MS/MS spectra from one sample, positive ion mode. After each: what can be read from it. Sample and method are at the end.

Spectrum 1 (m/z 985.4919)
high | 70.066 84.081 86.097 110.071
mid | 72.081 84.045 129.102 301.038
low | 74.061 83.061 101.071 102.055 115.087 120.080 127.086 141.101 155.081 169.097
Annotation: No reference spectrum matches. No confident formula. Low-mass fragments fit 115.087 C5H11N2O+, 110.071 C5H8N3+, 102.055 C4H8NO2+, 101.071 C4H9N2O+, 86.097 C5H12N+, 84.081 C5H10N+, 84.045 C4H6NO+, 83.061 C4H7N2+, 74.061 C3H8NO+, 72.081 C4H10N+, 70.066 C4H8N+. Often a marker: 110.071 (histidine immonium), 86.097 (leucine or isoleucine immonium), 84.081 (lysine or pipecolate immonium); isomers are possible.

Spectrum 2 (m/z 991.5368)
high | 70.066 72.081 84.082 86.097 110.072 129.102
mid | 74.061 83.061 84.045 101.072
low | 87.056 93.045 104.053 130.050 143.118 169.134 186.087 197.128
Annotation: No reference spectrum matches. No confident formula. Low-mass fragments fit 169.134 C9H17N2O+, 143.118 C7H15N2O+, 130.050 C5H8NO3+, 101.072 C4H9N2O+, 93.045 C5H5N2+, 87.056 C3H7N2O+, 86.097 C5H12N+, 84.045 C4H6NO+, 83.061 C4H7N2+, 74.061 C3H8NO+, 72.081 C4H10N+, 70.066 C4H8N+. Often a marker: 86.097 (leucine or isoleucine immonium), 84.045 (glutamate or glutamine fragment), 70.066 (proline immonium); isomers are possible.

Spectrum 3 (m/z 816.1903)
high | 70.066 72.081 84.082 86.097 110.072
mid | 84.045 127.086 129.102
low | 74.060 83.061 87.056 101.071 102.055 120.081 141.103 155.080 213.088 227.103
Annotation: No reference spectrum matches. No confident formula. Low-mass fragments fit 102.055 C4H8NO2+, 101.071 C4H9N2O+, 87.056 C3H7N2O+, 86.097 C5H12N+, 84.045 C4H6NO+, 74.060 C3H8NO+, 72.081 C4H10N+, 70.066 C4H8N+. Often a marker: 86.097 (leucine or isoleucine immonium), 84.045 (glutamate or glutamine fragment), 70.066 (proline immonium); isomers are possible.

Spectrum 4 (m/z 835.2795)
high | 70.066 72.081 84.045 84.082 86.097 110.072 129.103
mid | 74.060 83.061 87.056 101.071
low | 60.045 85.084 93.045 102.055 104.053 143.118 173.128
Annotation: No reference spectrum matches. No confident formula. Low-mass fragments fit 102.055 C4H8NO2+, 101.071 C4H9N2O+, 93.045 C5H5N2+, 87.056 C3H7N2O+, 86.097 C5H12N+, 84.082 C5H10N+, 84.045 C4H6NO+, 74.060 C3H8NO+, 72.081 C4H10N+, 70.066 C4H8N+, 60.045 C2H6NO+. Often a marker: 86.097 (leucine or isoleucine immonium), 84.082 (lysine or pipecolate immonium), 84.045 (glutamate or glutamine fragment); isomers are possible.

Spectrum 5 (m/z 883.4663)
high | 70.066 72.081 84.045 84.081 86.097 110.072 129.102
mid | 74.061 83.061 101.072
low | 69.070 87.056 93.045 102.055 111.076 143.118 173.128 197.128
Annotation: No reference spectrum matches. No confident formula. Low-mass fragments fit 143.118 C7H15N2O+, 102.055 C4H8NO2+, 101.072 C4H9N2O+, 93.045 C5H5N2+, 87.056 C3H7N2O+, 86.097 C5H12N+, 84.081 C5H10N+, 84.045 C4H6NO+, 83.061 C4H7N2+, 74.061 C3H8NO+, 72.081 C4H10N+, 70.066 C4H8N+, 69.070 C5H9+. Often a marker: 86.097 (leucine or isoleucine immonium), 84.081 (lysine or pipecolate immonium), 84.045 (glutamate or glutamine fragment); isomers are possible.

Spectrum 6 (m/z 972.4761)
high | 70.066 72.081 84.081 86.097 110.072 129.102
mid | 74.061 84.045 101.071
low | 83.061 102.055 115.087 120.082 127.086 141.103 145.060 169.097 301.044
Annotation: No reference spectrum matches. No confident formula. Low-mass fragments fit 145.060 C5H9N2O3+, 115.087 C5H11N2O+, 102.055 C4H8NO2+, 101.071 C4H9N2O+, 86.097 C5H12N+, 84.081 C5H10N+, 84.045 C4H6NO+, 83.061 C4H7N2+, 74.061 C3H8NO+, 72.081 C4H10N+, 70.066 C4H8N+. Often a marker: 86.097 (leucine or isoleucine immonium), 84.081 (lysine or pipecolate immonium), 84.045 (glutamate or glutamine fragment); isomers are possible.

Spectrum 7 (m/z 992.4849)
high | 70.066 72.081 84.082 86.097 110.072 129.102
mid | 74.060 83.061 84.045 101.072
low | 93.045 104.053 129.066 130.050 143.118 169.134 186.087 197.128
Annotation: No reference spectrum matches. No confident formula. Low-mass fragments fit 169.134 C9H17N2O+, 143.118 C7H15N2O+, 130.050 C5H8NO3+, 129.066 C5H9N2O2+, 101.072 C4H9N2O+, 93.045 C5H5N2+, 86.097 C5H12N+, 84.082 C5H10N+, 84.045 C4H6NO+, 83.061 C4H7N2+, 74.060 C3H8NO+, 72.081 C4H10N+, 70.066 C4H8N+. Often a marker: 86.097 (leucine or isoleucine immonium), 84.082 (lysine or pipecolate immonium), 84.045 (glutamate or glutamine fragment); isomers are possible.

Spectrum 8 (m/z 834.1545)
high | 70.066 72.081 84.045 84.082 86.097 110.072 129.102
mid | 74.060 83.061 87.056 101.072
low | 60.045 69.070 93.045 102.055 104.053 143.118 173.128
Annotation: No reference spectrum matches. No confident formula. Low-mass fragments fit 143.118 C7H15N2O+, 102.055 C4H8NO2+, 101.072 C4H9N2O+, 93.045 C5H5N2+, 87.056 C3H7N2O+, 86.097 C5H12N+, 84.082 C5H10N+, 84.045 C4H6NO+, 83.061 C4H7N2+, 74.060 C3H8NO+, 72.081 C4H10N+, 70.066 C4H8N+, 69.070 C5H9+, 60.045 C2H6NO+. Often a marker: 86.097 (leucine or isoleucine immonium), 84.082 (lysine or pipecolate immonium), 84.045 (glutamate or glutamine fragment); isomers are possible.

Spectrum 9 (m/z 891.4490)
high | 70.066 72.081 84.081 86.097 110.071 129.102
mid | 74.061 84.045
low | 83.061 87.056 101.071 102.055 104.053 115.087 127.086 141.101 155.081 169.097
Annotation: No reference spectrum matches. No confident formula. Low-mass fragments fit 115.087 C5H11N2O+, 110.071 C5H8N3+, 102.055 C4H8NO2+, 101.071 C4H9N2O+, 86.097 C5H12N+, 84.081 C5H10N+, 84.045 C4H6NO+, 83.061 C4H7N2+, 74.061 C3H8NO+, 72.081 C4H10N+, 70.066 C4H8N+. Often a marker: 110.071 (histidine immonium), 86.097 (leucine or isoleucine immonium), 84.081 (lysine or pipecolate immonium); isomers are possible.

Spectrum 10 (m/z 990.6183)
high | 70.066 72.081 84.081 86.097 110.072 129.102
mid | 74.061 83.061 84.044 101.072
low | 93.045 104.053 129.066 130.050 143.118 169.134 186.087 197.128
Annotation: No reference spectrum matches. No confident formula. Low-mass fragments fit 169.134 C9H17N2O+, 143.118 C7H15N2O+, 130.050 C5H8NO3+, 129.066 C5H9N2O2+, 101.072 C4H9N2O+, 93.045 C5H5N2+, 86.097 C5H12N+, 84.081 C5H10N+, 84.044 C4H6NO+, 83.061 C4H7N2+, 74.061 C3H8NO+, 72.081 C4H10N+, 70.066 C4H8N+. Often a marker: 86.097 (leucine or isoleucine immonium), 84.081 (lysine or pipecolate immonium), 84.044 (glutamate or glutamine fragment); isomers are possible.

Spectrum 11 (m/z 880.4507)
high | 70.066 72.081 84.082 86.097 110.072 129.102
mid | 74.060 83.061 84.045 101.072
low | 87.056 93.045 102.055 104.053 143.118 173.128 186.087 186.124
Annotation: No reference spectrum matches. No confident formula. Low-mass fragments fit 143.118 C7H15N2O+, 102.055 C4H8NO2+, 101.072 C4H9N2O+, 93.045 C5H5N2+, 87.056 C3H7N2O+, 86.097 C5H12N+, 84.082 C5H10N+, 84.045 C4H6NO+, 83.061 C4H7N2+, 74.060 C3H8NO+, 72.081 C4H10N+, 70.066 C4H8N+. Often a marker: 86.097 (leucine or isoleucine immonium), 84.082 (lysine or pipecolate immonium), 84.045 (glutamate or glutamine fragment); isomers are possible.

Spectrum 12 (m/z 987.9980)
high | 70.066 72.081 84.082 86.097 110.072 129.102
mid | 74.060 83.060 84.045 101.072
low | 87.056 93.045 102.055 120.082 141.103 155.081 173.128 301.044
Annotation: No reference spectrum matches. No confident formula. Low-mass fragments fit 102.055 C4H8NO2+, 101.072 C4H9N2O+, 93.045 C5H5N2+, 87.056 C3H7N2O+, 86.097 C5H12N+, 84.082 C5H10N+, 84.045 C4H6NO+, 83.060 C4H7N2+, 74.060 C3H8NO+, 72.081 C4H10N+, 70.066 C4H8N+. Often a marker: 86.097 (leucine or isoleucine immonium), 84.082 (lysine or pipecolate immonium), 84.045 (glutamate or glutamine fragment); isomers are possible.

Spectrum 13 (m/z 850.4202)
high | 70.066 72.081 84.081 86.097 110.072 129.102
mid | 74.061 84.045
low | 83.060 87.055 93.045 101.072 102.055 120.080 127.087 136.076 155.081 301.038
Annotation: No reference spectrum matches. No confident formula. Low-mass fragments fit 136.076 C8H10NO+, 102.055 C4H8NO2+, 101.072 C4H9N2O+, 93.045 C5H5N2+, 87.055 C3H7N2O+, 86.097 C5H12N+, 84.081 C5H10N+, 84.045 C4H6NO+, 83.060 C4H7N2+, 74.061 C3H8NO+, 72.081 C4H10N+, 70.066 C4H8N+. Often a marker: 86.097 (leucine or isoleucine immonium), 84.081 (lysine or pipecolate immonium), 84.045 (glutamate or glutamine fragment); isomers are possible.

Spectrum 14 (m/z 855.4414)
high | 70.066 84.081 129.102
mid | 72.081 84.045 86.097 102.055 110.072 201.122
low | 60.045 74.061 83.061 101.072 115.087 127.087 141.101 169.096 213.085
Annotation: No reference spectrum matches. No confident formula. Low-mass fragments fit 115.087 C5H11N2O+, 102.055 C4H8NO2+, 101.072 C4H9N2O+, 86.097 C5H12N+, 84.081 C5H10N+, 84.045 C4H6NO+, 74.061 C3H8NO+, 72.081 C4H10N+, 70.066 C4H8N+. Often a marker: 86.097 (leucine or isoleucine immonium), 84.081 (lysine or pipecolate immonium), 84.045 (glutamate or glutamine fragment); isomers are possible.

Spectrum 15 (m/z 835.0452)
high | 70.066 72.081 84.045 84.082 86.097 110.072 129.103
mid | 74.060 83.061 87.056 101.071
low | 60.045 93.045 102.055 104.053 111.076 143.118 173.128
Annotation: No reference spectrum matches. No confident formula. Low-mass fragments fit 102.055 C4H8NO2+, 101.071 C4H9N2O+, 93.045 C5H5N2+, 87.056 C3H7N2O+, 86.097 C5H12N+, 84.082 C5H10N+, 84.045 C4H6NO+, 74.060 C3H8NO+, 72.081 C4H10N+, 70.066 C4H8N+, 60.045 C2H6NO+. Often a marker: 86.097 (leucine or isoleucine immonium), 84.082 (lysine or pipecolate immonium), 84.045 (glutamate or glutamine fragment); isomers are possible.

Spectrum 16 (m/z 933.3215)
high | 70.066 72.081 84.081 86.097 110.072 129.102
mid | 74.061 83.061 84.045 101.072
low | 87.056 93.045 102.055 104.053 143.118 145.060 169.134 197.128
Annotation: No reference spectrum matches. No confident formula. Low-mass fragments fit 169.134 C9H17N2O+, 145.060 C5H9N2O3+, 143.118 C7H15N2O+, 102.055 C4H8NO2+, 101.072 C4H9N2O+, 93.045 C5H5N2+, 87.056 C3H7N2O+, 86.097 C5H12N+, 84.081 C5H10N+, 84.045 C4H6NO+, 83.061 C4H7N2+, 74.061 C3H8NO+, 72.081 C4H10N+, 70.066 C4H8N+. Often a marker: 86.097 (leucine or isoleucine immonium), 84.081 (lysine or pipecolate immonium), 84.045 (glutamate or glutamine fragment); isomers are possible.

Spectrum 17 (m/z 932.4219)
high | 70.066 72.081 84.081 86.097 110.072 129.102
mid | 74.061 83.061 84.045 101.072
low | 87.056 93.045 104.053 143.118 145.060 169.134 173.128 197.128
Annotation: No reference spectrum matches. No confident formula. Low-mass fragments fit 169.134 C9H17N2O+, 145.060 C5H9N2O3+, 143.118 C7H15N2O+, 101.072 C4H9N2O+, 93.045 C5H5N2+, 87.056 C3H7N2O+, 86.097 C5H12N+, 84.081 C5H10N+, 83.061 C4H7N2+, 74.061 C3H8NO+, 72.081 C4H10N+, 70.066 C4H8N+. Often a marker: 86.097 (leucine or isoleucine immonium), 84.081 (lysine or pipecolate immonium), 70.066 (proline immonium); isomers are possible.

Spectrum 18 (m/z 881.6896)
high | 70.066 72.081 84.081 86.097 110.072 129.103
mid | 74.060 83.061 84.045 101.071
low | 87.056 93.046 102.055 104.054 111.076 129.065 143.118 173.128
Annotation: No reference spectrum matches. No confident formula. Low-mass fragments fit 129.065 C5H9N2O2+, 102.055 C4H8NO2+, 101.071 C4H9N2O+, 87.056 C3H7N2O+, 86.097 C5H12N+, 84.081 C5H10N+, 84.045 C4H6NO+, 83.061 C4H7N2+, 74.060 C3H8NO+, 72.081 C4H10N+, 70.066 C4H8N+. Often a marker: 86.097 (leucine or isoleucine immonium), 84.081 (lysine or pipecolate immonium), 84.045 (glutamate or glutamine fragment); isomers are possible.

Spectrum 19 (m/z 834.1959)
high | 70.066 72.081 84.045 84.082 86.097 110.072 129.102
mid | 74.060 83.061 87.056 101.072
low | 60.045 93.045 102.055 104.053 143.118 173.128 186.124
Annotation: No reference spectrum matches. No confident formula. Low-mass fragments fit 143.118 C7H15N2O+, 102.055 C4H8NO2+, 101.072 C4H9N2O+, 93.045 C5H5N2+, 87.056 C3H7N2O+, 86.097 C5H12N+, 84.082 C5H10N+, 84.045 C4H6NO+, 83.061 C4H7N2+, 74.060 C3H8NO+, 72.081 C4H10N+, 70.066 C4H8N+, 60.045 C2H6NO+. Often a marker: 86.097 (leucine or isoleucine immonium), 84.082 (lysine or pipecolate immonium), 84.045 (glutamate or glutamine fragment); isomers are possible.

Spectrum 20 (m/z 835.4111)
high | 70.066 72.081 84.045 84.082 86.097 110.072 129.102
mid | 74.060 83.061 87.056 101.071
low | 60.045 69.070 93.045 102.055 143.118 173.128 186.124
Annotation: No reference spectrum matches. No confident formula. Low-mass fragments fit 143.118 C7H15N2O+, 102.055 C4H8NO2+, 101.071 C4H9N2O+, 93.045 C5H5N2+, 87.056 C3H7N2O+, 86.097 C5H12N+, 84.082 C5H10N+, 84.045 C4H6NO+, 83.061 C4H7N2+, 74.060 C3H8NO+, 72.081 C4H10N+, 70.066 C4H8N+, 69.070 C5H9+, 60.045 C2H6NO+. Often a marker: 86.097 (leucine or isoleucine immonium), 84.082 (lysine or pipecolate immonium), 84.045 (glutamate or glutamine fragment); isomers are possible.

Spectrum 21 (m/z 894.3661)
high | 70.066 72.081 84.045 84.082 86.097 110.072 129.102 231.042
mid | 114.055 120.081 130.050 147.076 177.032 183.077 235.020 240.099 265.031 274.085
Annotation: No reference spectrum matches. No confident formula. Low-mass fragments fit 147.076 C5H11N2O3+, 130.050 C5H8NO3+, 114.055 C5H8NO2+, 86.097 C5H12N+, 84.082 C5H10N+, 84.045 C4H6NO+, 72.081 C4H10N+, 70.066 C4H8N+. Often a marker: 86.097 (leucine or isoleucine immonium), 84.082 (lysine or pipecolate immonium), 84.045 (glutamate or glutamine fragment); isomers are possible.

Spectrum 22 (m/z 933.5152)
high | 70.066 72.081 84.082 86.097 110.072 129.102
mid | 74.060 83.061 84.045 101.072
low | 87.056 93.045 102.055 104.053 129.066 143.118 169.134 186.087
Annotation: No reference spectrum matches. No confident formula. Low-mass fragments fit 169.134 C9H17N2O+, 143.118 C7H15N2O+, 129.066 C5H9N2O2+, 102.055 C4H8NO2+, 101.072 C4H9N2O+, 93.045 C5H5N2+, 87.056 C3H7N2O+, 86.097 C5H12N+, 84.082 C5H10N+, 84.045 C4H6NO+, 83.061 C4H7N2+, 74.060 C3H8NO+, 72.081 C4H10N+, 70.066 C4H8N+. Often a marker: 86.097 (leucine or isoleucine immonium), 84.082 (lysine or pipecolate immonium), 84.045 (glutamate or glutamine fragment); isomers are possible.

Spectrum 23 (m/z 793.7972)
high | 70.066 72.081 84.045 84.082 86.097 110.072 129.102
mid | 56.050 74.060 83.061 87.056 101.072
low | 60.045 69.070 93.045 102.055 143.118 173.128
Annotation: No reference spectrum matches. No confident formula. Low-mass fragments fit 143.118 C7H15N2O+, 102.055 C4H8NO2+, 101.072 C4H9N2O+, 93.045 C5H5N2+, 87.056 C3H7N2O+, 86.097 C5H12N+, 84.082 C5H10N+, 84.045 C4H6NO+, 83.061 C4H7N2+, 74.060 C3H8NO+, 72.081 C4H10N+, 70.066 C4H8N+, 69.070 C5H9+, 60.045 C2H6NO+. Often a marker: 86.097 (leucine or isoleucine immonium), 84.082 (lysine or pipecolate immonium), 84.045 (glutamate or glutamine fragment); isomers are possible.

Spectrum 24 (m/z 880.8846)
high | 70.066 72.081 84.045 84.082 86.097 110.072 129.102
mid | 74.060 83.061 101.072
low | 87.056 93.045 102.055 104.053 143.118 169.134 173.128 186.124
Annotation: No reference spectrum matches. No confident formula. Low-mass fragments fit 169.134 C9H17N2O+, 143.118 C7H15N2O+, 102.055 C4H8NO2+, 101.072 C4H9N2O+, 93.045 C5H5N2+, 87.056 C3H7N2O+, 86.097 C5H12N+, 84.082 C5H10N+, 84.045 C4H6NO+, 83.061 C4H7N2+, 74.060 C3H8NO+, 72.081 C4H10N+, 70.066 C4H8N+. Often a marker: 86.097 (leucine or isoleucine immonium), 84.082 (lysine or pipecolate immonium), 84.045 (glutamate or glutamine fragment); isomers are possible.

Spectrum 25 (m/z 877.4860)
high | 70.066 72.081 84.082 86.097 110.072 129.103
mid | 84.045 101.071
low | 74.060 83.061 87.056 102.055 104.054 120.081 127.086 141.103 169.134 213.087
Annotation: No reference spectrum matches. No confident formula. Low-mass fragments fit 169.134 C9H17N2O+, 102.055 C4H8NO2+, 101.071 C4H9N2O+, 87.056 C3H7N2O+, 86.097 C5H12N+, 84.082 C5H10N+, 84.045 C4H6NO+, 83.061 C4H7N2+, 74.060 C3H8NO+, 72.081 C4H10N+, 70.066 C4H8N+. Often a marker: 86.097 (leucine or isoleucine immonium), 84.082 (lysine or pipecolate immonium), 84.045 (glutamate or glutamine fragment); isomers are possible.

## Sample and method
Study organism: Rattus norvegicus
MS platform: Thermo Q Exactive HF-X Orbitrap
Sample metadata: method: positive ion mode, reversed phase HSS T3; chromatography: Reversed phase; ACQUITY UPLC HSS T3 (100 x 2.1mm,1.8um); material: Rat H9C2 cell line
Title: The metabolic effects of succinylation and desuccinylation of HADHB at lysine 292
